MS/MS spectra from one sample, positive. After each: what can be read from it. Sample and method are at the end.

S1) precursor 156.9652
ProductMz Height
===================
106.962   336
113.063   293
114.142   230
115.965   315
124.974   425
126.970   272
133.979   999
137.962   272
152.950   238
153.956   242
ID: Reads as inorganic or metal-containing ion. Estimated probability 0.65. RT 513 s.

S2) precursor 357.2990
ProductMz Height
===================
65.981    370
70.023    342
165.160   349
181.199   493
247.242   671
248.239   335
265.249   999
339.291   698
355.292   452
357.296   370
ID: Best ion formula, uncertain: C21H41O4+. Much of the strong signal is not assigned to this ion. RT 2560 s.

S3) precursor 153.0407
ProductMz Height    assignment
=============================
108.043   283
109.044   346
110.035   283       C4H4N3O+ (HNCO lost)
135.031   362       C5H3N4O+ (H2O lost)
136.013   999
136.042   283
137.076   283
137.878   118
151.053   409
153.040   496       C5H5N4O2+ precursor
ID: [M+H]+ of C5H4N4O2; best candidate, uncertain: Oxypurinol, O=c1nc2[nH][nH]cc-2c(=O)[nH]1. Estimated probability 0.56. RT 255 s.
Structure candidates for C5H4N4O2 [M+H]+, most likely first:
- Oxypurinol, O=c1nc2[nH][nH]cc-2c(=O)[nH]1, p=0.56
- other, p=0.44

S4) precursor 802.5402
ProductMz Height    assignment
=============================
146.982   427
184.071   322
184.104   246
331.217   266
349.213   226
598.479   214
619.459   210
624.502   226
743.472   298       C43H68O8P+ (C3H9N lost)
802.538   999       C46H77NO8P+ precursor
ID: Best ion formula, uncertain: C46H77NO8P+. Estimated probability 0.57. RT 2490 s.

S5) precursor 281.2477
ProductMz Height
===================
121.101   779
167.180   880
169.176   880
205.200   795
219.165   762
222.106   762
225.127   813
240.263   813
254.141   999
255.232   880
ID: Best ion formula, uncertain: C18H33O2+. Much of the strong signal is not assigned to this ion. RT 2545 s.

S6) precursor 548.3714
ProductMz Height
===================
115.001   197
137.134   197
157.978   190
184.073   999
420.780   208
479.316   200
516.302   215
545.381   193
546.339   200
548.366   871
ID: Best ion formula, uncertain: C28H55NO7P+. RT 2128 s.

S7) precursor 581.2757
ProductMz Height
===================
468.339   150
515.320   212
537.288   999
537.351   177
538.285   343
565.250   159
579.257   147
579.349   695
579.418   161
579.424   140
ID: [M+H]+ of C34H36N4O5; best candidate, uncertain: C=Cc1c2[nH]c(c1C)C=C1NC(=C3c4[nH]c(c(C)c4C(=O)C3C(=O)O)C=c3[nH]c(c(C)c3CC)=C2)C(CCC(=O)O)C1C. Much of the strong signal is not assigned to this ion. RT 2274 s.

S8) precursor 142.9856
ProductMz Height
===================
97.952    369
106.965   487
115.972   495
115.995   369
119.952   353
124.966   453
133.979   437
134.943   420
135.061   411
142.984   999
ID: Reads as inorganic or metal-containing ion. Estimated probability 0.65. RT 704 s.

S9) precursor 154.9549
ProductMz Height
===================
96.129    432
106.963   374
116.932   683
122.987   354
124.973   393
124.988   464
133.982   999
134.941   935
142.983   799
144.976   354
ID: Reads as inorganic or metal-containing ion. Estimated probability 0.65. RT 632 s.

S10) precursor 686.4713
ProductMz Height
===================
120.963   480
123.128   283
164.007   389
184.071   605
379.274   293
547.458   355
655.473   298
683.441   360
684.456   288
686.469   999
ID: Best ion formula, uncertain: C35H70NNaO8P+. RT 2342 s.

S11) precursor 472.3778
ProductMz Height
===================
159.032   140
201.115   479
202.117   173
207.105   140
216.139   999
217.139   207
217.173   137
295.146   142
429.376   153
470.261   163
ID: Best ion formula, uncertain: C30H50NO3+. RT 2575 s.

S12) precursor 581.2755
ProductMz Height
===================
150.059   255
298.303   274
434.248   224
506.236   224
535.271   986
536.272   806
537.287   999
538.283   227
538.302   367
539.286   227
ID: Best ion formula, uncertain: C34H37N4O5+. RT 2378 s.

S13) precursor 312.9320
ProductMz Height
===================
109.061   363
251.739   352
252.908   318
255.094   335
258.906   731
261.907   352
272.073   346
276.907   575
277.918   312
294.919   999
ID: Reads as inorganic or metal-containing ion. Estimated probability 0.65. RT 680 s.

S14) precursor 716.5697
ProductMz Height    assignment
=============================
184.069   255
252.269   274       C17H34N+
264.268   999       C18H34N+
265.273   460
479.291   192
518.488   265       C34H64NO2+
536.501   435       C34H66NO3+
537.509   372
698.551   514       C40H76NO8+ (H2O lost)
699.565   284
ID: A weak lead: HexCer 34:1;O3, C40H77NO9, [M+H]+. Estimated probability 0.57. RT 2153 s.

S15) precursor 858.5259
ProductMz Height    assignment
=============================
184.068   532
198.119   418
207.998   999       C3H8NNaO6P+
337.268   639
501.193   426       C23H34O10P+
543.359   426
855.597   426
856.219   606
856.648   598
858.518   778       C46H78NNaO10P+ precursor
ID: Best ion formula, uncertain: C46H78NNaO10P+. Estimated probability 0.57. RT 2540 s.

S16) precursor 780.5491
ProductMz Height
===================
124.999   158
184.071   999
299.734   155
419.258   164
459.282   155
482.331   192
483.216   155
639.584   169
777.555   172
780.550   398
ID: Best ion formula, uncertain: C44H79NO8P+. RT 2218 s.

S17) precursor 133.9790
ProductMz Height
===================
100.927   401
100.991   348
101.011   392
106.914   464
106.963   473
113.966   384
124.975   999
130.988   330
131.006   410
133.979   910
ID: Reads as inorganic or metal-containing ion. Estimated probability 0.65. RT 549 s.

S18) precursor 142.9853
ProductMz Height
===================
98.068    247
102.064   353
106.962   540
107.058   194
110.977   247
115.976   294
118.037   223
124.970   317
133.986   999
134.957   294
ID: Reads as inorganic or metal-containing ion. Estimated probability 0.65. RT 640 s.

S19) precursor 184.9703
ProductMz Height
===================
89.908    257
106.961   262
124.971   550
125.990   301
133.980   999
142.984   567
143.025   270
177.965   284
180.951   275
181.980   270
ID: Reads as inorganic or metal-containing ion. Estimated probability 0.65. RT 787 s.

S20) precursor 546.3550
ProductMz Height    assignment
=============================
184.074   999       C5H15NO4P+
342.240   86        C15H37NO5P+
384.278   78
444.803   85
470.149   77
520.027   78
541.793   81
542.868   81
544.340   135
546.352   432       C28H53NO7P+ precursor
ID: Best ion formula, uncertain: C28H53NO7P+. Class: Glycerophospholipids. Estimated probability 0.64. RT 1967 s.

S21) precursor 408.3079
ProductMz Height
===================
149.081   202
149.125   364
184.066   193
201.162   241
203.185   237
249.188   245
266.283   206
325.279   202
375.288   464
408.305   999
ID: Best ion formula, uncertain: C22H43NNaO4+. Another ion of the same compound would help confirm this. RT 2509 s.

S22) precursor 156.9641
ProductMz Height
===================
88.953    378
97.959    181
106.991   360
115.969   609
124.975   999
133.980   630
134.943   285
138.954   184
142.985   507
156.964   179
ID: Reads as inorganic or metal-containing ion. Estimated probability 0.65. RT 640 s.

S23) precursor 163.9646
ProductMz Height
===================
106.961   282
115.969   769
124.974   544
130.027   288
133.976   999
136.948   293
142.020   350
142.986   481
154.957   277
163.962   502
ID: Reads as inorganic or metal-containing ion. Estimated probability 0.65. RT 767 s.

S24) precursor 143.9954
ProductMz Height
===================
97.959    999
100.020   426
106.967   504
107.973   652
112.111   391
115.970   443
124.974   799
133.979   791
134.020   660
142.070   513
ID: Reads as inorganic or metal-containing ion. Estimated probability 0.65. RT 766 s.

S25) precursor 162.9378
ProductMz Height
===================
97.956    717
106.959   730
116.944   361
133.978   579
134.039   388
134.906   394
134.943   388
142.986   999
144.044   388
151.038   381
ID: Reads as inorganic or metal-containing ion. Estimated probability 0.65. RT 749 s.

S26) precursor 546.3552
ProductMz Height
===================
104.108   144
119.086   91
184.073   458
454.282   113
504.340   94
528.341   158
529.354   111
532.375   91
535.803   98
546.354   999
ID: A weak lead: LPC 20:3, C28H52NO7P, [M+H]+. RT 2000 s.

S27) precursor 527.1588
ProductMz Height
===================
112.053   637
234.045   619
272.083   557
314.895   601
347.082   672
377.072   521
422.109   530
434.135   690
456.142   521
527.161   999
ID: Best ion formula, uncertain: C18H32NaO16+. This scan alone may not settle the call. RT 325 s.

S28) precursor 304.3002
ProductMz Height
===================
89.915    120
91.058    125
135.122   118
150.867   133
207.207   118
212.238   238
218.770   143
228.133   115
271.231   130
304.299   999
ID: [M]+ of C21H38N; a weak lead is Benzododecinium, CCCCCCCCCCCC[N+](C)(C)Cc1ccccc1 or something close to it. RT 2417 s.

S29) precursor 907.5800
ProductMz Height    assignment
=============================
282.285   98
313.272   377       C19H37O3+
314.278   172
393.242   131
436.283   106
437.206   95
454.291   999
455.297   406
907.573   211       C42H89N2O14P2+ precursor
907.581   115       C42H89N2O14P2+ precursor
ID: Best ion formula, uncertain: C42H89N2O14P2+. Estimated probability 0.59. RT 2002 s.

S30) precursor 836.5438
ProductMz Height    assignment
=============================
184.072   385       C5H15NO4P+
201.172   300
374.249   252
375.246   281
393.280   266
443.249   262
463.820   290
651.534   999
652.534   342
836.550   266       C46H79NO10P+ precursor
ID: Probably PS 40:6, C46H78NO10P, as [M+H]+. Estimated probability 0.74. RT 2134 s.

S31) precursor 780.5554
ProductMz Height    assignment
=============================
146.980   119
184.073   386       C5H15NO4P+
321.240   999       C20H33O3+
322.243   213
323.253   88
343.222   137
597.498   81
641.590   67        C43H77O3+
777.568   72
780.547   247       C44H79NO8P+ precursor
ID: A weak lead: PC 36:4;O, C44H80NO9P, [M+H-H2O]+. Estimated probability 0.57. RT 2321 s.

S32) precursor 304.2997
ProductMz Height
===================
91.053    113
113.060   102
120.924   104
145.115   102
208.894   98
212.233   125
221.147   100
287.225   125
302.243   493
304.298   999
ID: Best ion formula, uncertain: C21H38N+. This scan alone may not settle the call. RT 2358 s.

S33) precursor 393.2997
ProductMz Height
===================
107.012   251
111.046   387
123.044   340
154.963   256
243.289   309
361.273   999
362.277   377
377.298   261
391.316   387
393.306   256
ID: Best ion formula, uncertain: C24H41O4+. Much of the strong signal is not assigned to this ion. RT 2428 s.

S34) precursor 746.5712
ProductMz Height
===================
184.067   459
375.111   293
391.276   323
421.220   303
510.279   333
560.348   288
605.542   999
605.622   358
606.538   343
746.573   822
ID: Probably PE 36:1, C41H80NO8P, as [M+H]+. RT 2054 s.

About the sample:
Sample origin: Mus musculus
Acquired on: maXis
Material: feces
Study: Autism MIA mouse model 20140808
